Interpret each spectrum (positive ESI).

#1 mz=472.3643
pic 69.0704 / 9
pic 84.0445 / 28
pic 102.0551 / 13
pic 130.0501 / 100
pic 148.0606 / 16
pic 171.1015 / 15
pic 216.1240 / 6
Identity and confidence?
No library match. No formula scored well. Fragments with one fitting formula: 171.1015 C9H15O3+, 148.0606 C5H10NO4+, 130.0501 C5H8NO3+, 102.0551 C4H8NO2+, 84.0445 C4H6NO+, 69.0704 C5H9+. RT = 382 s

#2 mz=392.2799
pic 57.0705 / 3
pic 67.9184 / 2
pic 71.0857 / 2
pic 90.0553 / 2
pic 93.0700 / 2
pic 95.0862 / 2
pic 95.8739 / 2
pic 97.0648 / 2
pic 121.0650 / 13 <C8H9O+>
pic 132.0426 / 2
pic 210.1129 / 100 <C11H16NO3+ (loss of C12H22O)>
pic 254.2108 / 11
What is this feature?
Ion C23H38NO4+, likely [M+H]+ of C23H37NO4; structure open. RT = 385 s

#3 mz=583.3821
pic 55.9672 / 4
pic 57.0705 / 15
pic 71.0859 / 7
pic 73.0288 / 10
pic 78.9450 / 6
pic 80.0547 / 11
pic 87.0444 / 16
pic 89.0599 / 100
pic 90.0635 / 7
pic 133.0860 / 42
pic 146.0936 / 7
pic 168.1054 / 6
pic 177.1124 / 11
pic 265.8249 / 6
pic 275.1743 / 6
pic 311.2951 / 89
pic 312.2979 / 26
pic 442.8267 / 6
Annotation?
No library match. Candidate ion formulas, none certain: C30H56NaO9+ 0.31. Fragments with one fitting formula: 133.0860 C6H13O3+, 89.0599 C4H9O2+, 87.0444 C4H7O2+, 73.0288 C3H5O2+, 71.0859 C5H11+. RT = 401 s

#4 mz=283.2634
pic 57.0703 / 6 <C4H9+>
pic 71.0858 / 9 <C5H11+>
pic 81.0703 / 7 <C6H9+>
pic 123.0806 / 10 <C8H11O+ (loss of C10H24O)>
pic 151.0010 / 7
pic 245.0721 / 7
pic 279.0074 / 7
pic 283.2635 / 100 <C18H35O2+ precursor>
Annotation?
Best ion formula, uncertain: C18H35O2+. RT = 408 s

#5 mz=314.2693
pic 56.0456 / 5
pic 58.9019 / 6
pic 63.8838 / 6
pic 88.9278 / 6
pic 90.0550 / 100 <C3H8NO2+>
pic 120.9429 / 7
pic 132.1023 / 48 <C6H14NO2+ (loss of C12H22O)>
pic 149.0601 / 18
pic 229.0732 / 7
pic 240.0820 / 9
pic 256.1694 / 7
pic 310.9165 / 23
Which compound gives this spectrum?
Ion C18H36NO3+, likely [M+H]+ of C18H35NO3; structure open. Likely class: Carboxylic acids and derivatives. A better scan would help confirm this. RT = 632 s

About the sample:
Organism or sample type: Homo sapiens
MS platform: Q Exactive
Study design: Skin swabs from palms, back of hand and forehead were compared between people working in a pharmacy and people in a controlled environment. The study looks at possible drug contamination on skin.
Material: skin swab
Dataset: Pharm vs Control Skin study
Repository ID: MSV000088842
